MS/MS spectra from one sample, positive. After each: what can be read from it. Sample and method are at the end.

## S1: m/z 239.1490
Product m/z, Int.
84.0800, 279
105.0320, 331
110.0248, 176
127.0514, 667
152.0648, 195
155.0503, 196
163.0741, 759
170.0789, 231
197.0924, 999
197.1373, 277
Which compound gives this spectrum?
Low-mass fragments fit 84.0800 C5H10N+. Retention time: 326 s.

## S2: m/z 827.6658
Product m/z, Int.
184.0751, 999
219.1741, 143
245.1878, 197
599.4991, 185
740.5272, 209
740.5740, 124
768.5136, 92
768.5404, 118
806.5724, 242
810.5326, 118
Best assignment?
Tentative composition C47H92N2O7P+. Retention time: 360 s.
Assigned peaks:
  184.0751: C12H10NO+
  219.1741: C15H23O+
  740.5740: C43H81O7P+•

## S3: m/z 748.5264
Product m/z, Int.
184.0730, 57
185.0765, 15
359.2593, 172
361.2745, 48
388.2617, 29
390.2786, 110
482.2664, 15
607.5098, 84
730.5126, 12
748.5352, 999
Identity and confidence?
Neutral losses: C2H8NO4P to 607.5098. Tentative formulas, best first: C45H70N3O6+ (100% of fragment height). Retention time: 382 s.

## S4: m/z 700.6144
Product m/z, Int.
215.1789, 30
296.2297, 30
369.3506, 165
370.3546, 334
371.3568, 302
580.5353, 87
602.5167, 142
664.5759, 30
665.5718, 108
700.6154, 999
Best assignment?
Tentative composition C45H80NO4+. The selected precursor is its M+2 isotope peak. Confidence 0.84. Retention time: 509 s.

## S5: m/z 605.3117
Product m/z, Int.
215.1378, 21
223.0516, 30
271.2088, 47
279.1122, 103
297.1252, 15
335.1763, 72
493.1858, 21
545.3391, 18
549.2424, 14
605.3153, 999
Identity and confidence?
Likely Bis (2,4-di-tert-butylphenyl) pentaerythritol diphosphite, CC(C)(C)c1ccc(OP2OCC3(CO2)COP(Oc2ccc(C(C)(C)C)cc2C(C)(C)C)OC3)c(C(C)(C)C)c1 (C33H50O6P2, [M+H]+). Class: Benzene and substituted derivatives. Confidence 0.74. Retention time: 530 s.
Possible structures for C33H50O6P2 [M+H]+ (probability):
  Bis (2,4-di-tert-butylphenyl) pentaerythritol diphosphite, CC(C)(C)c1ccc(OP2OCC3(CO2)COP(Oc2ccc(C(C)(C)C)cc2C(C)(C)C)OC3)c(C(C)(C)C)c1: 0.74
  something else: 0.26
Assigned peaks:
  223.0516: C11H12O3P+
  279.1122: C8H25O6P2+
  605.3153: precursor

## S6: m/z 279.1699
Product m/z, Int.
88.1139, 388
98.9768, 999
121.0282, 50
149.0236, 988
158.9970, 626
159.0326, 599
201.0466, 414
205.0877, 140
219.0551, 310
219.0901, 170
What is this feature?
Tentative composition C15H23N2O3+. This spectrum alone may not be enough to confirm it. Some main peaks are unassigned, so the spectrum may be mixed. Retention time: 541 s.

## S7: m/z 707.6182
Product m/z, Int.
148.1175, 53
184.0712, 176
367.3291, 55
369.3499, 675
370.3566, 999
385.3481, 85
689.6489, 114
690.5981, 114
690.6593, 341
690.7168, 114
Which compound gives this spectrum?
The ion is C47H80NO3+. The selected precursor is its M+1 isotope peak. Retention time: 585 s.

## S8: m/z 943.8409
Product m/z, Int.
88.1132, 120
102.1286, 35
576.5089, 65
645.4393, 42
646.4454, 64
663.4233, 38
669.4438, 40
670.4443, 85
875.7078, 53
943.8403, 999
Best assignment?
The ion is C59H111N2O6+. Another ion of the same compound would help confirm this. Retention time: 602 s.

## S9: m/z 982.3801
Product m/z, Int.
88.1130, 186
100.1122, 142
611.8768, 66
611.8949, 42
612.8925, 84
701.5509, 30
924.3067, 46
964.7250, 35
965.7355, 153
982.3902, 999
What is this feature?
Low-mass fragments fit 100.1122 C6H14N+, 88.1130 C5H14N+. Retention time: 627 s.

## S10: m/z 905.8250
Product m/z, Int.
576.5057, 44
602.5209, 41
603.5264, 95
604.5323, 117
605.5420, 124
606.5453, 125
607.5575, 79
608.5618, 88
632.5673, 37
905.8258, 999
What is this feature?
Tentative composition C56H109N2O6+. Another ion of the same compound would help confirm this. Confidence 0.83. Retention time: 640 s.
Assigned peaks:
  603.5264: C38H69NO4+•
  604.5323: C38H70NO4+
  605.5420: C38H71NO4+•
  606.5453: C38H72NO4+
  608.5618: C38H74NO4+
  905.8258: precursor

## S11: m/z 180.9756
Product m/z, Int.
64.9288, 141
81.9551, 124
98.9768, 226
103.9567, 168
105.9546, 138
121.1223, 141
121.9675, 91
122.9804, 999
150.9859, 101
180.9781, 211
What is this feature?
Likely inorganic or metal-containing ion. Confidence 0.80. Retention time: 685 s.

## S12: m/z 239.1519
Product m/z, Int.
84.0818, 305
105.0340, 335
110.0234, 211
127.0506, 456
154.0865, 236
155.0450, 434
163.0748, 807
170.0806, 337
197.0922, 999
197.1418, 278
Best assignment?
Neutral losses: C2H2O to 197.1418. Low-mass fragments fit 110.0234 C5H4NO2+. Retention time: 1088 s.

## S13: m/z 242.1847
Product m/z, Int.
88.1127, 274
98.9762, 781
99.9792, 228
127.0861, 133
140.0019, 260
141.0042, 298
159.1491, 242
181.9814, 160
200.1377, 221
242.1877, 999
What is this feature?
Neutral losses: C3H6 to 200.1377. Low-mass fragments fit 88.1127 C5H14N+. Retention time: 1160 s.

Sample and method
Sample origin: Homo sapiens
Clinical group: healthy control
Material: plasma
Method: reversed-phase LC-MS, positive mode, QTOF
Treatment: peak exercise
Title: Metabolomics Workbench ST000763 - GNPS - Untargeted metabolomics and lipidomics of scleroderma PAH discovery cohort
